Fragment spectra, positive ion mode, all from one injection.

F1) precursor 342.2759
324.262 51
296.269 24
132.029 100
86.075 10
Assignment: Composition C18H36N3O3+; not identified further. A better scan would help confirm this. Observed at 6.1 min.

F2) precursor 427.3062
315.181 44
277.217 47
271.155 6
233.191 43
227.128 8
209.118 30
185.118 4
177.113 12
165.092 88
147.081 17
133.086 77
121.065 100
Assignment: Tentatively CC(C)(C)CC(C)(C)c1ccc(OCCOCCOCCOCCOCCO)cc1 (C24H42O6, [M+H]+). Observed at 6.1 min.
Chance of each structure for C24H42O6 [M+H]+: 0.69 CC(C)(C)CC(C)(C)c1ccc(OCCOCCOCCOCCOCCO)cc1 | 0.04 CCCCCC(C)(C)c1ccc(OCCOCCOCCOCCOCCO)cc1 | 0.27 none of these
Peak assignments: m/z 315.181 C16H27O6+ | m/z 277.217 C18H29O2+ | m/z 271.155 C14H23O5+ | m/z 233.191 C16H25O+ | m/z 227.128 C12H19O4+ | m/z 209.118 C12H17O3+ | m/z 185.118 C10H17O3+ | m/z 165.092 C10H13O2+ | m/z 147.081 C10H11O+ | m/z 121.065 C8H9O+

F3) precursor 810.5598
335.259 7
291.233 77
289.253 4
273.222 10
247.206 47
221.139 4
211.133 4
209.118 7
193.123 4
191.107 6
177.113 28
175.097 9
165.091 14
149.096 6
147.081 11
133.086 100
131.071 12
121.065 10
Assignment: [M+NH4]+ of C41H76O14; a weak lead is CCCCCCCCCc1ccc(OCCOCCOCCOCCOCCOCCOCCOCCOCCOCCOCCOCCOCCO)cc1 or something close to it. Likely class: Phenol ethers. Observed at 6.1 min.
Chance of each structure for C41H76O14 [M+NH4]+: 0.38 CCCCCCCCCc1ccc(OCCOCCOCCOCCOCCOCCOCCOCCOCCOCCOCCOCCOCCO)cc1 | 0.06 CCC(C)CCC(CC)c1ccc(OCCOCCOCCOCCOCCOCCOCCOCCOCCOCCOCCOCCOCCO)cc1 | 0.05 CCCCCCC(C)(C)c1ccc(OCCOCCOCCOCCOCCOCCOCCOCCOCCOCCOCCOCCOCCO)cc1 | 0.04 CCCCCC(C)(CC)c1ccc(OCCOCCOCCOCCOCCOCCOCCOCCOCCOCCOCCOCCOCCO)cc1 | 0.47 none of these
Peak assignments: m/z 335.259 C21H35O3+ | m/z 291.233 C19H31O2+ | m/z 289.253 C20H33O+ | m/z 273.222 C19H29O+ | m/z 247.206 C17H27O+ | m/z 221.139 C10H21O5+ | m/z 211.133 C12H19O3+ | m/z 209.118 C12H17O3+ | m/z 193.123 C12H17O2+ | m/z 191.107 C12H15O2+ | m/z 177.113 C8H17O4+ | m/z 175.097 C8H15O4+ | m/z 165.091 C10H13O2+ | m/z 149.096 C10H13O+ | m/z 147.081 C10H11O+ | m/z 133.086 C6H13O3+ | m/z 131.071 C6H11O3+ | m/z 121.065 C8H9O+

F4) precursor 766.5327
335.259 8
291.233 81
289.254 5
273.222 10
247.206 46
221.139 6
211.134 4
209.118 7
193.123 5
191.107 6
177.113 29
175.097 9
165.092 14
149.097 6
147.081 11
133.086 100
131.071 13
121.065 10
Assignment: [M+NH4]+ of C39H72O13; a weak lead is CCCCCCCCCc1ccc(OCCOCCOCCOCCOCCOCCOCCOCCOCCOCCOCCOCCO)cc1 or something close to it. Observed at 6.2 min.
Chance of each structure for C39H72O13 [M+NH4]+: 0.36 CCCCCCCCCc1ccc(OCCOCCOCCOCCOCCOCCOCCOCCOCCOCCOCCOCCO)cc1 | 0.04 CCC(C)CCC(CC)c1ccc(OCCOCCOCCOCCOCCOCCOCCOCCOCCOCCOCCOCCO)cc1 | 0.03 CCCCCCC(C)(C)c1ccc(OCCOCCOCCOCCOCCOCCOCCOCCOCCOCCOCCOCCO)cc1 | 0.57 none of these
Peak assignments: m/z 335.259 C21H35O3+ | m/z 291.233 C19H31O2+ | m/z 289.254 C20H33O+ | m/z 273.222 C19H29O+ | m/z 247.206 C17H27O+ | m/z 221.139 C10H21O5+ | m/z 211.134 C12H19O3+ | m/z 209.118 C12H17O3+ | m/z 193.123 C12H17O2+ | m/z 191.107 C12H15O2+ | m/z 177.113 C8H17O4+ | m/z 175.097 C8H15O4+ | m/z 165.092 C10H13O2+ | m/z 149.097 C10H13O+ | m/z 147.081 C10H11O+ | m/z 133.086 C6H13O3+ | m/z 131.071 C6H11O3+ | m/z 121.065 C8H9O+

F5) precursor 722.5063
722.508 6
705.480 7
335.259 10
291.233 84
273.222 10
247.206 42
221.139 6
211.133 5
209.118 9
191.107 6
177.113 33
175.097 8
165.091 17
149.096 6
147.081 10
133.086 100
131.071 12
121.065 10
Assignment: [M+NH4]+ of C37H68O12; a weak lead is CCCCCCCCCc1ccc(OCCOCCOCCOCCOCCOCCOCCOCCOCCOCCOCCO)cc1 or something close to it. Likely class: Phenol ethers. Observed at 6.2 min.
Chance of each structure for C37H68O12 [M+NH4]+: 0.39 CCCCCCCCCc1ccc(OCCOCCOCCOCCOCCOCCOCCOCCOCCOCCOCCO)cc1 | 0.05 CCCCCCC(C)(C)c1ccc(OCCOCCOCCOCCOCCOCCOCCOCCOCCOCCOCCO)cc1 | 0.05 CCC(C)CCC(CC)c1ccc(OCCOCCOCCOCCOCCOCCOCCOCCOCCOCCOCCO)cc1 | 0.04 CCCCCC(C)(CC)c1ccc(OCCOCCOCCOCCOCCOCCOCCOCCOCCOCCOCCO)cc1 | 0.47 none of these
Peak assignments: m/z 722.508 C37H72NO12+ precursor | m/z 705.480 C37H69O12+ | m/z 335.259 C21H35O3+ | m/z 291.233 C19H31O2+ | m/z 273.222 C19H29O+ | m/z 247.206 C17H27O+ | m/z 221.139 C10H21O5+ | m/z 211.133 C12H19O3+ | m/z 209.118 C12H17O3+ | m/z 191.107 C12H15O2+ | m/z 177.113 C8H17O4+ | m/z 175.097 C8H15O4+ | m/z 165.091 C10H13O2+ | m/z 149.096 C10H13O+ | m/z 147.081 C10H11O+ | m/z 133.086 C6H13O3+ | m/z 131.071 C6H11O3+ | m/z 121.065 C8H9O+

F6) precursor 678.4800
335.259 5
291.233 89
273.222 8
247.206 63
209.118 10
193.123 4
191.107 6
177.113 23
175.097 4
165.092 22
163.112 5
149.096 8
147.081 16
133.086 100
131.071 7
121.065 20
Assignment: [M+NH4]+ of C35H64O11; a weak lead is CCCCCCCCCc1ccc(OCCOCCOCCOCCOCCOCCOCCOCCOCCOCCO)cc1 or something close to it. Observed at 6.3 min.
Chance of each structure for C35H64O11 [M+NH4]+: 0.34 CCCCCCCCCc1ccc(OCCOCCOCCOCCOCCOCCOCCOCCOCCOCCO)cc1 | 0.06 CC(C)CC(C)CC(C)c1ccc(OCCOCCOCCOCCOCCOCCOCCOCCOCCOCCO)cc1 | 0.06 CCC(C)CCC(CC)c1ccc(OCCOCCOCCOCCOCCOCCOCCOCCOCCOCCO)cc1 | 0.04 CCCCCCC(C)(C)c1ccc(OCCOCCOCCOCCOCCOCCOCCOCCOCCOCCO)cc1 | 0.03 CC(C)CCCCCCc1ccc(OCCOCCOCCOCCOCCOCCOCCOCCOCCOCCO)cc1 | 0.47 none of these
Peak assignments: m/z 335.259 C21H35O3+ | m/z 291.233 C19H31O2+ | m/z 273.222 C19H29O+ | m/z 247.206 C17H27O+ | m/z 209.118 C12H17O3+ | m/z 193.123 C12H17O2+ | m/z 191.107 C12H15O2+ | m/z 177.113 C8H17O4+ | m/z 175.097 C8H15O4+ | m/z 165.092 C10H13O2+ | m/z 163.112 C11H15O+ | m/z 149.096 C10H13O+ | m/z 147.081 C10H11O+ | m/z 133.086 C6H13O3+ | m/z 131.071 C6H11O3+ | m/z 121.065 C8H9O+

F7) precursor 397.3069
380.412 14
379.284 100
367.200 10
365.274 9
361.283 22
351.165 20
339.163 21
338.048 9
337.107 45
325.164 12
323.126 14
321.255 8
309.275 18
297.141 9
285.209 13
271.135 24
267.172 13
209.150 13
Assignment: Composition C22H41N2O4+; not identified further. Another ion of the same compound would help confirm this. Much of the strong signal is not assigned to this ion. Observed at 6.3 min.

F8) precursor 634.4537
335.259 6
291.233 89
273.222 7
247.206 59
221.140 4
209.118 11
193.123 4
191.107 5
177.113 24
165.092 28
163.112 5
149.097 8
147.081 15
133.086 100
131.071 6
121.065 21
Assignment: Tentatively Nonoxynol-9, CCCCCCCCCc1ccc(OCCOCCOCCOCCOCCOCCOCCOCCOCCO)cc1 (C33H60O10, [M+NH4]+). Likely class: Phenol ethers. Observed at 6.4 min.
Chance of each structure for C33H60O10 [M+NH4]+: 0.52 Nonoxynol-9, CCCCCCCCCc1ccc(OCCOCCOCCOCCOCCOCCOCCOCCOCCO)cc1 | 0.07 CCC(C)CCC(CC)c1ccc(OCCOCCOCCOCCOCCOCCOCCOCCOCCO)cc1 | 0.06 CCC(C)CC(C)(CC)c1ccc(OCCOCCOCCOCCOCCOCCOCCOCCOCCO)cc1 | 0.05 CCCCCCC(C)(C)c1ccc(OCCOCCOCCOCCOCCOCCOCCOCCOCCO)cc1 | 0.30 none of these
Peak assignments: m/z 335.259 C21H35O3+ | m/z 291.233 C19H31O2+ | m/z 273.222 C19H29O+ | m/z 247.206 C17H27O+ | m/z 221.140 C10H21O5+ | m/z 209.118 C12H17O3+ | m/z 193.123 C12H17O2+ | m/z 191.107 C12H15O2+ | m/z 177.113 C8H17O4+ | m/z 165.092 C10H13O2+ | m/z 163.112 C11H15O+ | m/z 149.097 C10H13O+ | m/z 147.081 C10H11O+ | m/z 133.086 C6H13O3+ | m/z 131.071 C6H11O3+ | m/z 121.065 C8H9O+

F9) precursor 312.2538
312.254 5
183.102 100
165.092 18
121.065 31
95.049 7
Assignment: Tentatively NP-40, CC(C)(C)CC(C)(C)c1ccc(OCCOCCO)cc1 (C18H30O3, [M+NH4]+). Observed at 6.4 min.
Chance of each structure for C18H30O3 [M+NH4]+: 0.50 NP-40, CC(C)(C)CC(C)(C)c1ccc(OCCOCCO)cc1 | 0.50 none of these
Peak assignments: m/z 312.254 C18H34NO3+ precursor | m/z 183.102 C10H15O3+ | m/z 165.092 C10H13O2+ | m/z 121.065 C8H9O+ | m/z 95.049 C6H7O+

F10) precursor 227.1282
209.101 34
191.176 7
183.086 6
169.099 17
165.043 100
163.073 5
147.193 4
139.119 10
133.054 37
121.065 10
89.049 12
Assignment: Composition C12H19O4+; not identified further. A better scan would help confirm this. Much of the strong signal is not assigned to this ion. Observed at 6.4 min.

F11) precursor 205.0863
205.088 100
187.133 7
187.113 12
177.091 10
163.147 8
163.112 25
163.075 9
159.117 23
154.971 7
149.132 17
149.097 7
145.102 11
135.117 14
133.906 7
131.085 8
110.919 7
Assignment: Best ion formula, uncertain: C12H13O3+. A better scan would help confirm this. Observed at 6.4 min.

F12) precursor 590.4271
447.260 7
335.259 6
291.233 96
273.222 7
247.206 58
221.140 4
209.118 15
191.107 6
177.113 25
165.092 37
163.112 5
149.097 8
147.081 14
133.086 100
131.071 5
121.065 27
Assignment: [M+NH4]+ of C31H56O9; a weak lead is CCCCCCCCCc1ccc(OCCOCCOCCOCCOCCOCCOCCOCCO)cc1 or something close to it. Observed at 6.5 min.
Chance of each structure for C31H56O9 [M+NH4]+: 0.32 CCCCCCCCCc1ccc(OCCOCCOCCOCCOCCOCCOCCOCCO)cc1 | 0.06 CCCCCCC(C)(C)c1ccc(OCCOCCOCCOCCOCCOCCOCCOCCO)cc1 | 0.04 CCC(C)CCC(CC)c1ccc(OCCOCCOCCOCCOCCOCCOCCOCCO)cc1 | 0.04 CCCCC(CCCC)c1ccc(OCCOCCOCCOCCOCCOCCOCCOCCO)cc1 | 0.03 CCCCCC(C)(CC)c1ccc(OCCOCCOCCOCCOCCOCCOCCOCCO)cc1 | 0.51 none of these
Peak assignments: m/z 447.260 C22H39O9+ | m/z 291.233 C19H31O2+ | m/z 273.222 C19H29O+ | m/z 247.206 C17H27O+ | m/z 209.118 C12H17O3+ | m/z 191.107 C12H15O2+ | m/z 165.092 C10H13O2+ | m/z 163.112 C11H15O+ | m/z 149.097 C10H13O+ | m/z 147.081 C10H11O+ | m/z 131.071 C6H11O3+ | m/z 121.065 C8H9O+

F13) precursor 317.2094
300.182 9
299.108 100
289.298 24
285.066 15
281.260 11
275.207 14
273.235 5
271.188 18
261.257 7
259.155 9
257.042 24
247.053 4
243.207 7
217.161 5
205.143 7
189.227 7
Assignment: Best ion formula, uncertain: C18H30NaO3+. Another ion of the same compound would help confirm this. Observed at 6.5 min.

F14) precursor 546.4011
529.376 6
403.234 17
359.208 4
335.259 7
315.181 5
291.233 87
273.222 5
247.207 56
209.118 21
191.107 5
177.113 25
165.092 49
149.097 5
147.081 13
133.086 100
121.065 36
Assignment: [M+NH4]+ of C29H52O8; a weak lead is CCCCCCCCCc1ccc(OCCOCCOCCOCCOCCOCCOCCO)cc1 or something close to it. Observed at 6.6 min.
Chance of each structure for C29H52O8 [M+NH4]+: 0.21 CCCCCCCCCc1ccc(OCCOCCOCCOCCOCCOCCOCCO)cc1 | 0.17 CCCCCCC(C)(C)c1ccc(OCCOCCOCCOCCOCCOCCOCCO)cc1 | 0.62 none of these
Peak assignments: m/z 529.376 C29H53O8+ | m/z 403.234 C20H35O8+ | m/z 359.208 C18H31O7+ | m/z 315.181 C16H27O6+ | m/z 291.233 C19H31O2+ | m/z 273.222 C19H29O+ | m/z 247.207 C17H27O+ | m/z 209.118 C12H17O3+ | m/z 191.107 C12H15O2+ | m/z 165.092 C10H13O2+ | m/z 149.097 C10H13O+ | m/z 147.081 C10H11O+ | m/z 121.065 C8H9O+

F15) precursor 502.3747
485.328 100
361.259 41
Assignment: Composition C27H52NO7+; not identified further. A better scan would help confirm this. Much of the strong signal is not assigned to this ion. Observed at 6.6 min.

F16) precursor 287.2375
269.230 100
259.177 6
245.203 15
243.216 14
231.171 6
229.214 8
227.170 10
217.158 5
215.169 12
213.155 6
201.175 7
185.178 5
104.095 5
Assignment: Best ion formula, uncertain: C20H31O+. Observed at 6.7 min.

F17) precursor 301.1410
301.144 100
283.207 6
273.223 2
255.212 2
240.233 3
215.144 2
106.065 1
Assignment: Composition C16H22NaO4+; not identified further. Another ion of the same compound would help confirm this. Observed at 6.7 min.

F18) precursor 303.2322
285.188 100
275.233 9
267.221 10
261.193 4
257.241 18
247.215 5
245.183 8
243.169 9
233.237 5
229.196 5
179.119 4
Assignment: Best ion formula, uncertain: C20H31O2+. Much of the strong signal is not assigned to this ion. Observed at 6.7 min.

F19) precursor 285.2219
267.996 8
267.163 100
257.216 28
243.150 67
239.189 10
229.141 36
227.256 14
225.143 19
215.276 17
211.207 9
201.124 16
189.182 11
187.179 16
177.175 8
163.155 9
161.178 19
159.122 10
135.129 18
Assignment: Best ion formula, uncertain: C20H29O+. A better scan would help confirm this. Much of the strong signal is not assigned to this ion. Observed at 6.8 min.

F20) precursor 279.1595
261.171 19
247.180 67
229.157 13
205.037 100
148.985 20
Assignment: Composition C16H23O4+; not identified further. A better scan would help confirm this. Much of the strong signal is not assigned to this ion. Observed at 6.8 min.

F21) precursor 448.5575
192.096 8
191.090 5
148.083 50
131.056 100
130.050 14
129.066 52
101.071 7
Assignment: Low-mass fragments fit 130.050 C5H8NO3+, 129.066 C5H9N2O2+, 101.071 C4H9N2O+. Observed at 6.8 min.

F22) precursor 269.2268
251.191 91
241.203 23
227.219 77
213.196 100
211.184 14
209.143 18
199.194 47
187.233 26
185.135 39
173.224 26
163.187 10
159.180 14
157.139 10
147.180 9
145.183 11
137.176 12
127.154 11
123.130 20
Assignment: Best ion formula, uncertain: C20H29+. A better scan would help confirm this. Much of the strong signal is not assigned to this ion. Observed at 6.9 min.

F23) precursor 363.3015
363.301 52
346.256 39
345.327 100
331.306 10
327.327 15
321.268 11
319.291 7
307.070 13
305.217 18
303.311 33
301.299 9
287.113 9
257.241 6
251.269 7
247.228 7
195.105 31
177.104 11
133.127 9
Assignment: Best ion formula, uncertain: C22H39N2O2+. A better scan would help confirm this. Much of the strong signal is not assigned to this ion. Observed at 6.9 min.

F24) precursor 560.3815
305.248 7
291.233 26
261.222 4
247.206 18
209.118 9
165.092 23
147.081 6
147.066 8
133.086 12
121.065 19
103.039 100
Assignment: [M+NH4]+ of C29H50O9; a weak lead is CCCCCCCCCc1ccc(OCCOCCOCCOCCOCCOCCOCC(=O)O)cc1 or something close to it. Observed at 7.0 min.
Chance of each structure for C29H50O9 [M+NH4]+: 0.20 CCCCCCCCCc1ccc(OCCOCCOCCOCCOCCOCCOCC(=O)O)cc1 | 0.06 CCC(C)CCC(CC)c1ccc(OCCOCCOCCOCCOCCOCCOCC(=O)O)cc1 | 0.74 none of these
Peak assignments: m/z 305.248 C20H33O2+ | m/z 291.233 C19H31O2+ | m/z 261.222 C18H29O+ | m/z 247.206 C17H27O+ | m/z 209.118 C12H17O3+ | m/z 165.092 C10H13O2+ | m/z 147.081 C10H11O+ | m/z 147.066 C6H11O4+ | m/z 133.086 C6H13O3+ | m/z 121.065 C8H9O+ | m/z 103.039 C4H7O3+

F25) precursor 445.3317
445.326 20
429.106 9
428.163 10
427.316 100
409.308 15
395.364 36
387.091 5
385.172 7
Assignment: Best ion formula, uncertain: C28H45O4+. Observed at 7.1 min.

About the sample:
MS platform: LTQ Velos ETD
This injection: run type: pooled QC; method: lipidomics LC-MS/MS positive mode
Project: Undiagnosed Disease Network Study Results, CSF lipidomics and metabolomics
